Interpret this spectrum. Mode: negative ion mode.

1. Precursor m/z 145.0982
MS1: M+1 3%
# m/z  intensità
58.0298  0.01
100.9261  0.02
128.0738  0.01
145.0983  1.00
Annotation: Best ion formula, uncertain: C6H13N2O2-. It comes off at 456 s. Energy setting: 30.

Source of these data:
Mass spectrometer: Thermo Orbitrap Exploris 120
Run type: pooled QC
Sample: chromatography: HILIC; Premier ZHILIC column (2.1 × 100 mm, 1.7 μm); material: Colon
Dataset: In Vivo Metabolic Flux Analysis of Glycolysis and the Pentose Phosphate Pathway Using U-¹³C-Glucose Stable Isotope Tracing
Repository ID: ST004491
